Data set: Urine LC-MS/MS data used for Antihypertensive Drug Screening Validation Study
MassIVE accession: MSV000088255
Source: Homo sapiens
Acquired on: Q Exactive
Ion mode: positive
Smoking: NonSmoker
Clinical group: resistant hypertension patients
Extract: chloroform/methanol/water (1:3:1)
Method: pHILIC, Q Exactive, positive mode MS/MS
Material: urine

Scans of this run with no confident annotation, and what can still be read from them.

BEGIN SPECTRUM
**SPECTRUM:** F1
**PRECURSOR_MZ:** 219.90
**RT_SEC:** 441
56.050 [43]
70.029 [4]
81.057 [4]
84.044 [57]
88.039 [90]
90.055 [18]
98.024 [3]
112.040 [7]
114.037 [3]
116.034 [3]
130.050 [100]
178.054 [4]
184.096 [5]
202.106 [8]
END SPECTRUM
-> No formula scored well. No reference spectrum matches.

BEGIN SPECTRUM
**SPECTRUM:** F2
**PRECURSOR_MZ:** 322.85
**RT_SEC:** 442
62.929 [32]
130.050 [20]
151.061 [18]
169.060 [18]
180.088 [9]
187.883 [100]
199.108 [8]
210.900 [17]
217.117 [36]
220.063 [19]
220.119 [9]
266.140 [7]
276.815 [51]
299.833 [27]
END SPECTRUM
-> Reads as inorganic or metal-containing ion. A better scan would help confirm this.

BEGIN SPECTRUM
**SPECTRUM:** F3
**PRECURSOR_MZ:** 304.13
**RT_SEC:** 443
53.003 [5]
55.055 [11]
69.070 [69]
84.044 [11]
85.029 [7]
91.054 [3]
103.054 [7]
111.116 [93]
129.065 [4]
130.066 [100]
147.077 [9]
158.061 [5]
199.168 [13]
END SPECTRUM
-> Small ions: 130.066 C9H8N+, 111.116 C8H15+, 103.054 C8H7+, 85.029 C4H5O2+, 84.044 C4H6NO+, 69.070 C5H9+, 55.055 C4H7+. Often a marker: 130.066 (indole methylene); isomers are possible. No formula scored well. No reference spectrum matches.

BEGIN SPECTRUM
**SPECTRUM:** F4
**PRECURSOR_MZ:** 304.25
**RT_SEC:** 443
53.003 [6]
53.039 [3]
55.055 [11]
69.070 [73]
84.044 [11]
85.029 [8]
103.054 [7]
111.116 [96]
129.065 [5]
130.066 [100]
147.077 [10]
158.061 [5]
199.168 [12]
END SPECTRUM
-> Small ions: 111.116 C8H15+, 103.054 C8H7+, 85.029 C4H5O2+, 84.044 C4H6NO+, 69.070 C5H9+, 55.055 C4H7+. No formula scored well. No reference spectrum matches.

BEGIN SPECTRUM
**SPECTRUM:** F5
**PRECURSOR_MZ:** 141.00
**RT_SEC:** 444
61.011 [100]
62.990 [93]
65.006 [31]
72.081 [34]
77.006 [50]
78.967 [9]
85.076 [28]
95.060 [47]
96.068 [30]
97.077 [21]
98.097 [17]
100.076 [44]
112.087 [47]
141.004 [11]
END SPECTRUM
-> No formula scored well. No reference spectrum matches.

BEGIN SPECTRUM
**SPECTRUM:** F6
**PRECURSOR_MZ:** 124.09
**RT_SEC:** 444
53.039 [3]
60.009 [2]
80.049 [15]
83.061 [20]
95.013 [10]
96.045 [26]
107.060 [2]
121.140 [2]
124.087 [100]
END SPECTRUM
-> Small ions: 53.039 C4H5+. No formula scored well. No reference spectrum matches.

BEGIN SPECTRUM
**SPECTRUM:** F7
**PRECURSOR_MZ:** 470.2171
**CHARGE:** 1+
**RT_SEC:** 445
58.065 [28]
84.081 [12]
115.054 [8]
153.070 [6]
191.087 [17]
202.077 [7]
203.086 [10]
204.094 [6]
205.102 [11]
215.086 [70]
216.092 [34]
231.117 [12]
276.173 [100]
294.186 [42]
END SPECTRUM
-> Small ions: 153.070 C12H9+, 115.054 C9H7+, 84.081 C5H10N+, 58.065 C3H8N+. No formula scored well. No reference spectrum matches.

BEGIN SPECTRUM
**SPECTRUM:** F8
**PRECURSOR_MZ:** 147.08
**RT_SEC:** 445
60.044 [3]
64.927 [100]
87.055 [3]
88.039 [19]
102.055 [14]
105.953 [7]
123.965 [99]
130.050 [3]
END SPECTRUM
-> No formula scored well. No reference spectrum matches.

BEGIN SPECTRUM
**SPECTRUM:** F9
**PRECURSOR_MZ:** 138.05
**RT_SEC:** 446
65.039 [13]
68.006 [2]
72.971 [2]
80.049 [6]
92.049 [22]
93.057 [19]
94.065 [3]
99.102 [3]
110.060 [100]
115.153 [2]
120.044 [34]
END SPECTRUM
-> Small ions: 65.039 C5H5+. No formula scored well. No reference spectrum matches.

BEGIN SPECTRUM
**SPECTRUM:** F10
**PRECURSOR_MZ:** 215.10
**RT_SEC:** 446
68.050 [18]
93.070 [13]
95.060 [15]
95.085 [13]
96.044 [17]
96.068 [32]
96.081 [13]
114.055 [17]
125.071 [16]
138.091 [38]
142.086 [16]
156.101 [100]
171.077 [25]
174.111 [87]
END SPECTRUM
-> Small ions: 171.077 C7H11N2O3+. No formula scored well. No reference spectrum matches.

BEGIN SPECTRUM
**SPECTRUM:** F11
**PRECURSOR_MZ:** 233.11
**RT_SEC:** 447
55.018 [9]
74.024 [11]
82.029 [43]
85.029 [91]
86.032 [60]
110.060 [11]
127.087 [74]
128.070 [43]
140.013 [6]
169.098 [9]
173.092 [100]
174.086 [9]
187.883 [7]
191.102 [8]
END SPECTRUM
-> No formula scored well. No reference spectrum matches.

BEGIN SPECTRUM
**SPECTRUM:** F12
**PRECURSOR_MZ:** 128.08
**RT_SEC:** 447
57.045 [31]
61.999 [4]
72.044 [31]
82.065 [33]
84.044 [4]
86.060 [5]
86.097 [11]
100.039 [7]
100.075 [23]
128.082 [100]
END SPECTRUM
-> Small ions: 100.075 C5H10NO+, 84.044 C4H6NO+, 82.065 C5H8N+, 72.044 C3H6NO+. No formula scored well. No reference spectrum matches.

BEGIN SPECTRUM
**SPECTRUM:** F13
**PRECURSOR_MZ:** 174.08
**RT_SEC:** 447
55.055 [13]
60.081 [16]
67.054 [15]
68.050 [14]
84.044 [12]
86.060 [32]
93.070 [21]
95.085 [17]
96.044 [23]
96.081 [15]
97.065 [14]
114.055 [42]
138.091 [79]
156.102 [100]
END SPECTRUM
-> Small ions: 97.065 C6H9O+, 96.081 C6H10N+, 95.085 C7H11+, 93.070 C7H9+, 68.050 C4H6N+, 67.054 C5H7+, 60.081 C3H10N+, 55.055 C4H7+. No formula scored well. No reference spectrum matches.

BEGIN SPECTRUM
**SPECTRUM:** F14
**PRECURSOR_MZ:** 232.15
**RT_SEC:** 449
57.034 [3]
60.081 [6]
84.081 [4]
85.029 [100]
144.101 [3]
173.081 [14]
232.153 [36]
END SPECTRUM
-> Small ions: 60.081 C3H10N+. No formula scored well. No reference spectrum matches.

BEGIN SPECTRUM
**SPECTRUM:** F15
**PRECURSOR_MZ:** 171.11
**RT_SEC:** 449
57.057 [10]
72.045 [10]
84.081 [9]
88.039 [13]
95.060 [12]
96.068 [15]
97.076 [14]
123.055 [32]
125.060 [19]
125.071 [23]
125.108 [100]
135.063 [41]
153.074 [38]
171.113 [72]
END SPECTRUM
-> Small ions: 97.076 C5H9N2+, 95.060 C5H7N2+. No formula scored well. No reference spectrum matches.
